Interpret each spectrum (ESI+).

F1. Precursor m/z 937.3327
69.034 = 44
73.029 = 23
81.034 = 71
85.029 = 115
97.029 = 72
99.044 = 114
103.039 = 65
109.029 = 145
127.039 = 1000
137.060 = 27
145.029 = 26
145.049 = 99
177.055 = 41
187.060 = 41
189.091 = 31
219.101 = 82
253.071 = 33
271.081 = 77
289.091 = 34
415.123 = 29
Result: Ion formula probably C44H57O22+. (p = 0.82). Collision energy 27.5.
Peaks: 69.034 = C4H5O+ | 81.034 = C5H5O+ | 85.029 = C4H5O2+ | 97.029 = C5H5O2+ | 99.044 = C5H7O2+ | 103.039 = C4H7O3+ | 109.029 = C6H5O2+ | 127.039 = C6H7O3+ | 145.049 = C6H9O4+ | 177.055 = C10H9O3+ | 187.060 = C8H11O5+ | 219.101 = C13H15O3+ | 271.081 = C12H15O7+

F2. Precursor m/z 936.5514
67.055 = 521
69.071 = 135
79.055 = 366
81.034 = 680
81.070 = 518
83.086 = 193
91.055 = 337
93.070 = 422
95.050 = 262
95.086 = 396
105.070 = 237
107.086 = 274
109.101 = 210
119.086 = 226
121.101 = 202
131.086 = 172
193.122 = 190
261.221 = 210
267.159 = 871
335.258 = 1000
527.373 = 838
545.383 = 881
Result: Small ions: 131.086 C10H11+, 121.101 C9H13+, 119.086 C9H11+, 109.101 C8H13+, 107.086 C8H11+, 105.070 C8H9+, 95.086 C7H11+, 95.050 C6H7O+, 93.070 C7H9+, 91.055 C7H7+, 83.086 C6H11+, 81.070 C6H9+, 81.034 C5H5O+, 79.055 C6H7+. No formula scored well. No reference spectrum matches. Collision energy 27.5.

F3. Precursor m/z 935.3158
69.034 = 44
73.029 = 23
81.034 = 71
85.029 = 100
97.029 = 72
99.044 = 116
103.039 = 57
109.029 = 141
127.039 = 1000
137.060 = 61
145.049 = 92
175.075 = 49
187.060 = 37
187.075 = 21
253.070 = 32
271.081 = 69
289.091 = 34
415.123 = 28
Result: Small ions: 127.039 C6H7O3+, 109.029 C6H5O2+, 103.039 C4H7O3+, 99.044 C5H7O2+, 97.029 C5H5O2+, 85.029 C4H5O2+, 81.034 C5H5O+. No formula scored well. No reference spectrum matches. Collision energy 27.5.

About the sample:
Study organism: Ormosia hosiei
MS platform: Q Exactive
Project: Reference metabolome of Ormosia hosiei, several tissues, redundant spectra removed
